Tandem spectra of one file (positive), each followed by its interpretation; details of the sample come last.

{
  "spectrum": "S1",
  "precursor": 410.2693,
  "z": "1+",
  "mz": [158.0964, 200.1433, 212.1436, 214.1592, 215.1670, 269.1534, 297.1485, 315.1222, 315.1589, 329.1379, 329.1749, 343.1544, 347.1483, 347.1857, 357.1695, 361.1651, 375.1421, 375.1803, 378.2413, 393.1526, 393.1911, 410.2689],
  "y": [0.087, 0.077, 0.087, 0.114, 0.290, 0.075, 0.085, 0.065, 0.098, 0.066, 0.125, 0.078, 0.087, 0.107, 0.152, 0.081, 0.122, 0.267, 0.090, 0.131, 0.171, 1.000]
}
Tentatively COC(=O)C=C1CCC2C3CC=C4C=C(N5CCCC5)CCC4(C)C3C(=O)CC12C or a related isomer (C26H35NO3, [M+H]+). Elutes at 6.9 min.

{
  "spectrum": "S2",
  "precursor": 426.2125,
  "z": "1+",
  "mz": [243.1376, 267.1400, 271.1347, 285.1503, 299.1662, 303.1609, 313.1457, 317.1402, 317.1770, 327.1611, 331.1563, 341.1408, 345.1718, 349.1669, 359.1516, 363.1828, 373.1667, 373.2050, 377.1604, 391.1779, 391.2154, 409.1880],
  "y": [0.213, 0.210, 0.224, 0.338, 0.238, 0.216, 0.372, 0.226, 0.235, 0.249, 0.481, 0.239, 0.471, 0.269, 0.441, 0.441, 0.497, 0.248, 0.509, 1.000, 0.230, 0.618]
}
Ion formula C21H32NO8+; adduct and structure open. This scan alone may not settle the call. Elutes at 6.9 min.

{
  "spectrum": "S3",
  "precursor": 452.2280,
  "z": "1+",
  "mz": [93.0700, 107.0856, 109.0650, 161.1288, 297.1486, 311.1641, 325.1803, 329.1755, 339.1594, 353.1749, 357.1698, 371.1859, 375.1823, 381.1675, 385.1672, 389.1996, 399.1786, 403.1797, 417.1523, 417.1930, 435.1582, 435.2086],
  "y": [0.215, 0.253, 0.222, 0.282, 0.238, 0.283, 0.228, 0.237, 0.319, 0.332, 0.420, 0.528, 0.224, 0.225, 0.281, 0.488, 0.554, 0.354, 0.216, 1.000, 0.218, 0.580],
  "label": ["C7H9+", "C8H11+", "C7H9O+", "", "", "C20H23O3+", "C21H25O3+", "C20H25O4+", "C21H23O4+", "C22H25O4+ (loss of CH9NO4)", "C21H25O5+ (loss of C2H9NO3)", "C22H27O5+ (loss of CH7NO3)", "", "", "", "", "", "", "", "", "", ""]
}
Likely formula C23H30O8 ([M+NH4]+, ion C23H34NO8+). Confidence 0.95. Elutes at 6.9 min.

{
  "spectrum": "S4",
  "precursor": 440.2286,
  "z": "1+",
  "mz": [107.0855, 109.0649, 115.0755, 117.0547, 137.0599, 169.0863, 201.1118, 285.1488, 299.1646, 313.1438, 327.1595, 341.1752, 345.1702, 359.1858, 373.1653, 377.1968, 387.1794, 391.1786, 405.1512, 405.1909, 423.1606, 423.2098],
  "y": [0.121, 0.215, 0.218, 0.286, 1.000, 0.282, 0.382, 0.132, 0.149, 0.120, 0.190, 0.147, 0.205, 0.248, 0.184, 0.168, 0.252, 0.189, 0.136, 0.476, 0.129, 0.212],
  "label": ["C8H11+", "C7H9O+", "C6H11O2+", "C5H9O3+", "C8H9O2+", "C9H13O3+", "C10H17O4+", "", "C19H23O3+", "C19H21O4+", "C20H23O4+", "C21H25O4+ (loss of CH9NO4)", "C20H25O5+ (loss of C2H9NO3)", "C21H27O5+ (loss of CH7NO3)", "C21H25O6+ (loss of CH9NO2)", "C21H29O6+ (loss of CH5NO2)", "C22H27O6+ (loss of 2 H2O + NH3)", "", "", "C22H29O7+ (loss of H2O + NH3)", "", ""]
}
Likely formula C22H30O8 ([M+NH4]+, ion C22H34NO8+). Confidence 0.89. Elutes at 7.2 min.

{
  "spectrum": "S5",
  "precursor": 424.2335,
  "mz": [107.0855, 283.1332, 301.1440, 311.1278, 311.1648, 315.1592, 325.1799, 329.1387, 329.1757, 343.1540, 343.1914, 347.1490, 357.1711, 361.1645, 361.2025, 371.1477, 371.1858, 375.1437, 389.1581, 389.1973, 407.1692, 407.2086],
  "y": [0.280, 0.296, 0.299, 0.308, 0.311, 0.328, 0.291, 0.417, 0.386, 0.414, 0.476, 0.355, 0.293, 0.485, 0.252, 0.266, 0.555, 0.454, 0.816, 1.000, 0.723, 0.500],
  "label": ["C8H11+", "", "", "C19H19O4+", "C20H23O3+", "C19H23O4+", "C21H25O3+ (loss of CH9NO4)", "C19H21O5+ (loss of C3H13NO2)", "C20H25O4+ (loss of C2H9NO3)", "C20H23O5+ (loss of C2H11NO2)", "C21H27O4+ (loss of CH7NO3)", "C19H23O6+ (loss of C3H11NO)", "", "C20H25O6+ (loss of C2H9NO)", "", "", "C22H27O5+ (loss of 2 H2O + NH3)", "", "", "C22H29O6+ (loss of H2O + NH3)", "", ""]
}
Likely formula C22H30O7 ([M+NH4]+, ion C22H34NO7+). Confidence 0.89. Elutes at 7.2 min.

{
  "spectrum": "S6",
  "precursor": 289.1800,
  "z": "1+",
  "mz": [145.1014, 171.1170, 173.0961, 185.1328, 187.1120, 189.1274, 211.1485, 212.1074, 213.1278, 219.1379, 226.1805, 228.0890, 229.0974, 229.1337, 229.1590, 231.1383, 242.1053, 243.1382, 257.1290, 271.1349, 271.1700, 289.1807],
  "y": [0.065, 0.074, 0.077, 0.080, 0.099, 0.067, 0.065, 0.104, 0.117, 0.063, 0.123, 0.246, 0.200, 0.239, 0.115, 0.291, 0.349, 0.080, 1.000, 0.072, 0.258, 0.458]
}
Ion formula C18H25O3+; adduct and structure open. Some main peaks are unassigned, so the spectrum may be mixed. Elutes at 7.2 min.

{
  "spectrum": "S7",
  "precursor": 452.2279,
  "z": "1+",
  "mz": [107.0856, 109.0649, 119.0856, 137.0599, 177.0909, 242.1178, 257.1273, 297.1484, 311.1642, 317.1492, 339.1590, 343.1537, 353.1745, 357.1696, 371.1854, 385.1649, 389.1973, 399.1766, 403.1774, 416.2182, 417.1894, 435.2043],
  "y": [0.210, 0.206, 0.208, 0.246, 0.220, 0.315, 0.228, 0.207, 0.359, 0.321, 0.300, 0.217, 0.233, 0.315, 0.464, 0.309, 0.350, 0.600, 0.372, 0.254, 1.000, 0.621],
  "label": ["C8H11+", "C7H9O+", "C9H11+", "C8H9O2+", "C11H13O2+", "C15H16NO2+", "", "", "C20H23O3+", "", "C21H23O4+", "C20H23O5+", "C22H25O4+ (loss of CH9NO4)", "C21H25O5+ (loss of C2H9NO3)", "C22H27O5+ (loss of CH7NO3)", "C22H25O6+ (loss of CH9NO2)", "C22H29O6+ (loss of CH5NO2)", "", "", "", "", ""]
}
Ion formula C23H34NO8+; adduct and structure open. Confidence 1.00. Elutes at 7.4 min.

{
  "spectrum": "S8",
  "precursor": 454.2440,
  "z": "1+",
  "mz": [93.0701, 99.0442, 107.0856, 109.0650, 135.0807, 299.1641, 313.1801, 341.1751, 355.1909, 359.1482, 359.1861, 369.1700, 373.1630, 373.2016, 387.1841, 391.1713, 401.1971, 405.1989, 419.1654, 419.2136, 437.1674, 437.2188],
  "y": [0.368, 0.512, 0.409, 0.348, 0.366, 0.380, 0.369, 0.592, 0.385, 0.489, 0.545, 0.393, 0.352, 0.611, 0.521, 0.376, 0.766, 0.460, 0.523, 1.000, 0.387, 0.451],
  "label": ["C7H9+", "C5H7O2+", "C8H11+", "C7H9O+", "C9H11O+", "", "C20H25O3+", "C21H25O4+", "C22H27O4+ (loss of CH9NO4)", "C20H23O6+ (loss of C3H13NO2)", "C21H27O5+ (loss of C2H9NO3)", "C22H25O5+ (loss of CH11NO3)", "", "C22H29O5+ (loss of CH7NO3)", "", "", "C23H29O6+ (loss of 2 H2O + NH3)", "", "", "", "", ""]
}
Likely formula C23H32O8 ([M+NH4]+, ion C23H36NO8+). Confidence 0.95. Elutes at 7.5 min.

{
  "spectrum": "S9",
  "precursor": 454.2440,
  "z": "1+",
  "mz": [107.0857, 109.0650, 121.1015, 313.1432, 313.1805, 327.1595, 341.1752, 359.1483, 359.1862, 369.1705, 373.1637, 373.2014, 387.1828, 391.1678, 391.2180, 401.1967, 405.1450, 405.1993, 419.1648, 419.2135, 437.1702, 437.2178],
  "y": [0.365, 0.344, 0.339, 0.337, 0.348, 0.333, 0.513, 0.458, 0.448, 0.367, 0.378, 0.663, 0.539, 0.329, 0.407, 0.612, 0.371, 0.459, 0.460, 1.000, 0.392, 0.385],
  "label": ["C8H11+", "C7H9O+", "C9H13+", "", "C20H25O3+", "C20H23O4+", "C21H25O4+", "C20H23O6+ (loss of C3H13NO2)", "C21H27O5+ (loss of C2H9NO3)", "C22H25O5+ (loss of CH11NO3)", "", "C22H29O5+ (loss of CH7NO3)", "", "", "", "C23H29O6+ (loss of 2 H2O + NH3)", "", "", "", "", "", "C23H33O8+ (loss of NH3)"]
}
Likely formula C23H32O8 ([M+NH4]+, ion C23H36NO8+). Confidence 0.97. Elutes at 7.6 min.

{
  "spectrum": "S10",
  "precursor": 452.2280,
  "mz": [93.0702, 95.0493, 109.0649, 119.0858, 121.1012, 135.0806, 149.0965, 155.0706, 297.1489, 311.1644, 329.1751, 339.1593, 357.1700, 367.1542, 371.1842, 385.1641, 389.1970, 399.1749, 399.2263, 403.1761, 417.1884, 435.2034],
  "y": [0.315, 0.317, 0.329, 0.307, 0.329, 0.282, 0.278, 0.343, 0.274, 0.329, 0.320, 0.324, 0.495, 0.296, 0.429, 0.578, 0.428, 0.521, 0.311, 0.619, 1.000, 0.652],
  "label": ["C7H9+", "C6H7O+", "C7H9O+", "C9H11+", "C9H13+", "C9H11O+", "C10H13O+", "C8H11O3+", "", "C20H23O3+", "C20H25O4+", "C21H23O4+", "C21H25O5+ (loss of C2H9NO3)", "C22H23O5+ (loss of CH11NO3)", "", "C22H25O6+ (loss of CH9NO2)", "C22H29O6+ (loss of CH5NO2)", "", "C20H33NO7+•", "C22H27O7+ (loss of CH7NO)", "", ""]
}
Ion formula C23H34NO8+; adduct and structure open. Confidence 1.00. Elutes at 7.6 min.

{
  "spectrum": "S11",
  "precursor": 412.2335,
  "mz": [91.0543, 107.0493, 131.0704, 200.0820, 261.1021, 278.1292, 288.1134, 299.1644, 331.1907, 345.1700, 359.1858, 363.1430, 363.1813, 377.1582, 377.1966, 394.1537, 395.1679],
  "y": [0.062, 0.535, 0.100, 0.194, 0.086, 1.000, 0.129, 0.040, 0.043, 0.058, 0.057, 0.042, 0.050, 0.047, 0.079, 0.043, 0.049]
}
Ion formula C21H34NO7+; adduct and structure open. This scan alone may not settle the call. Elutes at 7.8 min.

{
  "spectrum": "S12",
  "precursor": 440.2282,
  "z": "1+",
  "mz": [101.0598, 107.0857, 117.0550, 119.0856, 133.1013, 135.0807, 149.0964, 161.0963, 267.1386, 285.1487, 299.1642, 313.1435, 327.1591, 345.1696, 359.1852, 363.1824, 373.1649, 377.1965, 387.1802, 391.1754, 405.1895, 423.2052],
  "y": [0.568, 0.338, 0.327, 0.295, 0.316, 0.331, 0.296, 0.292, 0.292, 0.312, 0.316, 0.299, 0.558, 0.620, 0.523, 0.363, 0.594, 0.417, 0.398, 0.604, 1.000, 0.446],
  "label": ["C5H9O2+", "C8H11+", "C5H9O3+", "C9H11+", "C10H13+", "C9H11O+", "C10H13O+", "C11H13O+", "", "", "C19H23O3+", "C19H21O4+", "C20H23O4+", "C20H25O5+ (loss of C2H9NO3)", "C21H27O5+ (loss of CH7NO3)", "", "C21H25O6+ (loss of CH9NO2)", "C21H29O6+ (loss of CH5NO2)", "C22H27O6+ (loss of 2 H2O + NH3)", "C21H27O7+ (loss of CH7NO)", "", ""]
}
Likely formula C22H30O8 ([M+NH4]+, ion C22H34NO8+). Confidence 0.95. Elutes at 7.9 min.

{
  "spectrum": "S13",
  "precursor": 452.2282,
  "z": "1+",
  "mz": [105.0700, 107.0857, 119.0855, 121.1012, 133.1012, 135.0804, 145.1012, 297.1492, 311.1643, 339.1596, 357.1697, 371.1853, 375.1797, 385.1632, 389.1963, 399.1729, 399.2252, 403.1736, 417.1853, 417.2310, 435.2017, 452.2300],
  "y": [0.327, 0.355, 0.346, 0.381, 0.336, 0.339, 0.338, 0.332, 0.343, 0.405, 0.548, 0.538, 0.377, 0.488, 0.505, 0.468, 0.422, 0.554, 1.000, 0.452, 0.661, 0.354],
  "label": ["C8H9+", "C8H11+", "C9H11+", "C9H13+", "C10H13+", "C9H11O+", "C11H13+", "", "C20H23O3+", "C21H23O4+", "C21H25O5+ (loss of C2H9NO3)", "C22H27O5+ (loss of CH7NO3)", "C21H27O6+ (loss of C2H7NO2)", "", "C22H29O6+ (loss of CH5NO2)", "", "C20H33NO7+•", "", "", "", "C23H31O8+ (loss of NH3)", "precursor"]
}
Ion formula C23H34NO8+; adduct and structure open. Confidence 1.00. Elutes at 7.9 min.

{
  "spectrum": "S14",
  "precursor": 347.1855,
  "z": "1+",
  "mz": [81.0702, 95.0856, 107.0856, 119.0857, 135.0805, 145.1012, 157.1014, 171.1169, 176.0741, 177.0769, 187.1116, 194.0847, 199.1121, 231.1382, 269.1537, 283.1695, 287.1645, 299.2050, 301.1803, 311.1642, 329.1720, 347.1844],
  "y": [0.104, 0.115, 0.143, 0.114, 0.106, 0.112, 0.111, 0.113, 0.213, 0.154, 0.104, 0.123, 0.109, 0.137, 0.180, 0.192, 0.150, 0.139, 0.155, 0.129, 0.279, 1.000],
  "label": ["C6H9+", "C7H11+", "C8H11+", "C9H11+", "C9H11O+", "C11H13+", "C12H13+", "C13H15+", "", "C7H13O5+", "C13H15O+", "", "C14H15O+", "C15H19O2+", "C18H21O2+ (loss of C2H6O3)", "C19H23O2+ (loss of CH2O2 + H2O)", "C18H23O3+ (loss of C2H4O2)", "", "C19H25O3+ (loss of CH2O2)", "C20H23O3+ (loss of 2 H2O)", "", "precursor"]
}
Ion formula C20H27O5+; adduct and structure open. Confidence 0.98. Elutes at 8.0 min.

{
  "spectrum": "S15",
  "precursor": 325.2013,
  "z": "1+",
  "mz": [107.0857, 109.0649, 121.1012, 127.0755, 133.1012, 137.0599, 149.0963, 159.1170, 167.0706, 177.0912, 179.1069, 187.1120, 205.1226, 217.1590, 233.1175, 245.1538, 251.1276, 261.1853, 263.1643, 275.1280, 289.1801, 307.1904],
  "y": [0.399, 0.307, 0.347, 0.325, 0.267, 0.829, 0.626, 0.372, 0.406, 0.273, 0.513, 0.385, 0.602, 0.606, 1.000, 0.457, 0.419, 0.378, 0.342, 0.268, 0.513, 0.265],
  "label": ["C8H11+", "C7H9O+", "C9H13+", "C7H11O2+", "C10H13+", "C8H9O2+", "C10H13O+", "C12H15+", "C9H11O3+", "C11H13O2+", "C11H15O2+", "", "C13H17O2+", "C15H21O+", "", "C16H21O2+ (loss of C2H8O3)", "C14H19O4+ (loss of C4H10O)", "C17H25O2+ (loss of CH2O2 + H2O)", "C16H23O3+ (loss of C2H6O2)", "", "C18H25O3+ (loss of 2 H2O)", "C18H27O4+ (loss of H2O)"]
}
Likely formula C18H28O5 ([M+H]+, ion C18H29O5+). Confidence 0.80. Elutes at 8.0 min.

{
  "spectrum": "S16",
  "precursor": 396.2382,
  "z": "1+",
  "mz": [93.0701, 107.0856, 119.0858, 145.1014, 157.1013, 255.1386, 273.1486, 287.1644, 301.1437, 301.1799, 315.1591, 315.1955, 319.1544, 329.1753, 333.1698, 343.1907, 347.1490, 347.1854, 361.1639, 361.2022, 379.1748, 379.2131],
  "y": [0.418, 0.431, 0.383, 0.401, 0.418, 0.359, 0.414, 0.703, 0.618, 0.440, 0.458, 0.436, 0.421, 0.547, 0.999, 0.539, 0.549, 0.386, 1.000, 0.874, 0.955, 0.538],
  "label": ["C7H9+", "C8H11+", "C9H11+", "C11H13+", "C12H13+", "", "", "C18H23O3+", "C18H21O4+ (loss of C3H13NO2)", "C19H25O3+ (loss of C2H9NO3)", "C19H23O4+ (loss of C2H11NO2)", "C20H27O3+ (loss of CH7NO3)", "C18H23O5+ (loss of C3H11NO)", "C20H25O4+ (loss of CH9NO2)", "C19H25O5+ (loss of C2H9NO)", "C21H27O4+ (loss of 2 H2O + NH3)", "", "C20H27O5+ (loss of CH7NO)", "", "C21H29O5+ (loss of H2O + NH3)", "", ""]
}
Likely formula C21H30O6 ([M+NH4]+, ion C21H34NO6+). Confidence 0.98. Elutes at 8.1 min.

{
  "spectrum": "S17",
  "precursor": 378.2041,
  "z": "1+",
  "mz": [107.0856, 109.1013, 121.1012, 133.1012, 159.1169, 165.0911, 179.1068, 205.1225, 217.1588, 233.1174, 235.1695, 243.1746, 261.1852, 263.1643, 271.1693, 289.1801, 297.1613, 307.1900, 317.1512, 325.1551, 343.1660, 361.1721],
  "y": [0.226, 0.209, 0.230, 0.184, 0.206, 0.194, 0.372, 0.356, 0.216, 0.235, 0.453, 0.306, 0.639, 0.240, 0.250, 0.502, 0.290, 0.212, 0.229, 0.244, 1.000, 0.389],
  "label": ["C8H11+", "C8H13+", "C9H13+", "C10H13+", "C12H15+", "C10H13O2+", "C11H15O2+", "C13H17O2+", "C15H21O+", "", "C15H23O2+", "C17H23O+", "C17H25O2+", "C16H23O3+", "", "", "C17H26ClO2+ (loss of CH7NO3)", "", "C16H26ClO4+ (loss of C2H7NO)", "", "", ""]
}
Best ion formula, uncertain: C18H33ClNO5+. Confidence 0.76. Elutes at 8.3 min.

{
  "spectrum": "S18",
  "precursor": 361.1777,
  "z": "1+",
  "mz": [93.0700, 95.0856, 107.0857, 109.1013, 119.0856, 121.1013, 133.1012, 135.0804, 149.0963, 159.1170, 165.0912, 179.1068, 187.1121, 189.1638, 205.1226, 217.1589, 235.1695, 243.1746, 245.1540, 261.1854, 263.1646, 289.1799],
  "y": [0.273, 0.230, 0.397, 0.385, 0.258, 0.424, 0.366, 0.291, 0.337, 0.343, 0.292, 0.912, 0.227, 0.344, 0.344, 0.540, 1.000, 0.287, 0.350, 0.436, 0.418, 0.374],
  "label": ["C7H9+", "C7H11+", "C8H11+", "C8H13+", "C9H11+", "C9H13+", "C10H13+", "C9H11O+", "C10H13O+", "C12H15+", "C10H13O2+", "C11H15O2+", "C13H15O+", "C14H21+", "", "C15H21O+", "C15H23O2+", "C17H23O+", "C16H21O2+", "C17H25O2+ (loss of CH5ClO3)", "C16H23O3+ (loss of C2H7ClO2)", "C18H25O3+ (loss of H5ClO2)"]
}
Best ion formula, uncertain: C18H30ClO5+. Another ion of the same compound would help confirm this. Confidence 0.74. Elutes at 8.3 min.

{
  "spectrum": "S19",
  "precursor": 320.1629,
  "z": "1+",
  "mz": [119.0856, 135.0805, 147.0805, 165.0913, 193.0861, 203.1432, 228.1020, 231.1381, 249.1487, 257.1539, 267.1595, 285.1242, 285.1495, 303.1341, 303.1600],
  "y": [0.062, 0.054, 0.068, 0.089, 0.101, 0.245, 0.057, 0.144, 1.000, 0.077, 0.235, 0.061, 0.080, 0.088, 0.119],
  "label": ["C9H11+", "C9H11O+", "C10H11O+", "C10H13O2+", "", "C14H19O+", "", "", "", "", "", "", "", "", ""]
}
Best ion formula, uncertain: C15H27ClNO4+. Confidence 0.75. Elutes at 8.4 min.

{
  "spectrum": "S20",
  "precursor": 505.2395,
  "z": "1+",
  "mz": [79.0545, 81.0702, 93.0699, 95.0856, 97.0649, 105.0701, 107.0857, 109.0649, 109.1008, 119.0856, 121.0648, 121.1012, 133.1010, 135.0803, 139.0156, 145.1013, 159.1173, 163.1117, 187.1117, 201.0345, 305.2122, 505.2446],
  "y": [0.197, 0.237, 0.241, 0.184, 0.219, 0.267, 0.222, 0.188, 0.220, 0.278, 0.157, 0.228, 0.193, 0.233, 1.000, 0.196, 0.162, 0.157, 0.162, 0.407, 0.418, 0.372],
  "label": ["C6H7+", "C6H9+", "C7H9+", "C7H11+", "C6H9O+", "C8H9+", "C8H11+", "C7H9O+", "C8H13+", "C9H11+", "C8H9O+", "C9H13+", "C10H13+", "C9H11O+", "", "C11H13+", "C12H15+", "C11H15O+", "C13H15O+", "", "C19H29O3+", "precursor"]
}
Likely formula C25H38O9 ([M+Na]+, ion C25H38NaO9+). Another ion of the same compound would help confirm this. Confidence 0.78. Elutes at 8.5 min.

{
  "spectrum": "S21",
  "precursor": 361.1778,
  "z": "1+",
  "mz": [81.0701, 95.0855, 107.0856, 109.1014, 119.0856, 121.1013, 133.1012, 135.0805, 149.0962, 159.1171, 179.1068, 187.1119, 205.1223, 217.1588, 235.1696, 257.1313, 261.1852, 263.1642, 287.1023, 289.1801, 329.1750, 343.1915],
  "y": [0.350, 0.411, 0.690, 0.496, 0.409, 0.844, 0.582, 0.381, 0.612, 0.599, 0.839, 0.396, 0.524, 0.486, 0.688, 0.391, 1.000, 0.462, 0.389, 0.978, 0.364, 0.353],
  "label": ["C6H9+", "C7H11+", "C8H11+", "C8H13+", "C9H11+", "C9H13+", "C10H13+", "C9H11O+", "C10H13O+", "C12H15+", "C11H15O2+", "C13H15O+", "", "C15H21O+", "C15H23O2+", "C14H22ClO2+", "C17H25O2+ (loss of CH5ClO3)", "C16H23O3+ (loss of C2H7ClO2)", "", "C18H25O3+ (loss of H5ClO2)", "", ""]
}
Best ion formula, uncertain: C18H30ClO5+. Another ion of the same compound would help confirm this. Confidence 0.71. Elutes at 8.5 min.

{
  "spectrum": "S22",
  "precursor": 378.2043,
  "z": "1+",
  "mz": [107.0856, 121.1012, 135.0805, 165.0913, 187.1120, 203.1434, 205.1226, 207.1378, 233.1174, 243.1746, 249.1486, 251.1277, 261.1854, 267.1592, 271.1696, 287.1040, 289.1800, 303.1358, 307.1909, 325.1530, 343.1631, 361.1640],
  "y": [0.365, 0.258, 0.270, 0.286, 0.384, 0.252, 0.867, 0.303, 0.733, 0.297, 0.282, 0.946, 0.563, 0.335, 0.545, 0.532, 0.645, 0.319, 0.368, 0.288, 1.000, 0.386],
  "label": ["C8H11+", "C9H13+", "C9H11O+", "C10H13O2+", "C13H15O+", "C14H19O+", "C13H17O2+", "C13H19O2+", "", "C17H23O+", "C15H21O3+", "", "C17H25O2+", "C15H23O4+", "", "", "", "C15H24ClO4+ (loss of C3H9NO)", "", "", "", ""]
}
Best ion formula, uncertain: C18H33ClNO5+. Confidence 0.75. Elutes at 8.5 min.

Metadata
Source given for the study: Ocean Environmental Samples
Acquired on: Q Exactive
Study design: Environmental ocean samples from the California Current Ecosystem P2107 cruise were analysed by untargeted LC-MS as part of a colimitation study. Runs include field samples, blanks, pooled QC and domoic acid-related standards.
This injection: method: Q Exactive
Data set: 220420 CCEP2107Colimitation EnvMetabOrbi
